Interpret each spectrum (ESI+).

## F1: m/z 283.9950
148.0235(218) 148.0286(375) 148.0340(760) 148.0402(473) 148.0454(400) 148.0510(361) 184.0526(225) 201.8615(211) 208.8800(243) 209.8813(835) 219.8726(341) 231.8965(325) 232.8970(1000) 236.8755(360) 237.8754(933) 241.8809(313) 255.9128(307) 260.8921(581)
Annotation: Reads as inorganic or metal-containing ion. Eluted at 4.3 min.

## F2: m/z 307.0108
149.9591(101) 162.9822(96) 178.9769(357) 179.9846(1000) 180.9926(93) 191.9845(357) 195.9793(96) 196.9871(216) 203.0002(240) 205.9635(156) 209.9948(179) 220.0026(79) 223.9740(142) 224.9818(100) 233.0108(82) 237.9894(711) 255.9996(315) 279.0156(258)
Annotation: Probably not a sample metabolite as such: iron adduct ion, FeC12H13NO5+. Eluted at 4.3 min.

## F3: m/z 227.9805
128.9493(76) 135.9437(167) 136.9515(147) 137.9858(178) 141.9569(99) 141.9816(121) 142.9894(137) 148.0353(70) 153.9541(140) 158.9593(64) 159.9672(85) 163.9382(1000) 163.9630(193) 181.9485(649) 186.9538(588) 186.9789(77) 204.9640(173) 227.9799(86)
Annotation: Reads as inorganic or metal-containing ion. Eluted at 4.4 min.

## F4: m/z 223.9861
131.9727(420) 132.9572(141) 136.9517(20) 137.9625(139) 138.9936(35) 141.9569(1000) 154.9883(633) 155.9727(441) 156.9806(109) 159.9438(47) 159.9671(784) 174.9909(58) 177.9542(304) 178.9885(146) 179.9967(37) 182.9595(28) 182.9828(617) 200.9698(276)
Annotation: Reads as inorganic or metal-containing ion. Eluted at 4.4 min.

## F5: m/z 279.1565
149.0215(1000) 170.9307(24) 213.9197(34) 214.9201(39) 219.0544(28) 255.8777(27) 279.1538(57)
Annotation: Tentatively Dibutyl phthalate, CCCCOC(=O)c1ccccc1C(=O)OCCCC or a related isomer (C16H22O4, [M+H]+). Class: Benzene and substituted derivatives. Eluted at 4.4 min.
Peaks:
279.1538: C16H23O4+ (precursor)
149.0215: C8H5O3+
Structure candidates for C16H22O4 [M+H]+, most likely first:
13% Dibutyl phthalate, CCCCOC(=O)c1ccccc1C(=O)OCCCC
6% Octyl hydrogen phthalate, CCCCCCCCOC(=O)c1ccccc1C(=O)O
5% Diisobutyl phthalate, CC(C)COC(=O)c1ccccc1C(=O)OCC(C)C
4% 2-O-pentan-2-yl 1-O-propyl benzene-1,2-dicarboxylate, CCCOC(=O)c1ccccc1C(=O)OC(C)CCC
72% none of these

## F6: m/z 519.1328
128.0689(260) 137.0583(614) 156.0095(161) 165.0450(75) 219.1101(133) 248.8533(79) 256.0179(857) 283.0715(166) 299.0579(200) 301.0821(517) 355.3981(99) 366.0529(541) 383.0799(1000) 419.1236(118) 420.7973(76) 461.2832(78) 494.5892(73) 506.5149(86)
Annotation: Unassigned. Eluted at 4.5 min.

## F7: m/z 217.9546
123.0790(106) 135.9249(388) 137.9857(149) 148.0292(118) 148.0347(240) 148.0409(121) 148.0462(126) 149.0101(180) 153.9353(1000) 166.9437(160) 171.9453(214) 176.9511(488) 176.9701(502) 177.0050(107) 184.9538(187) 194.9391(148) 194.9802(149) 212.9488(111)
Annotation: Reads as inorganic or metal-containing ion. Eluted at 4.6 min.

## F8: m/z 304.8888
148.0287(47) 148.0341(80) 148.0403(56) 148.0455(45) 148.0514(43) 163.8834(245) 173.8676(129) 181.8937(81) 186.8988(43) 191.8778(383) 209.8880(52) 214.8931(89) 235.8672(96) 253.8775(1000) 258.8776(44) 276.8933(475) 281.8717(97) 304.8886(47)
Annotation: Reads as inorganic or metal-containing ion. Eluted at 4.7 min.

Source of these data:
MS platform: Orbitrap Fusion
Preparation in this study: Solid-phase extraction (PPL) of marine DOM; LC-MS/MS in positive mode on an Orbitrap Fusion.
Run details: run type: pooled QC; method: positive mode MS2, Orbitrap Fusion
Dataset: DOM Interlab-LCMS 2021 - lab20
Keywords: DOM, Inter-Lab study
Accession: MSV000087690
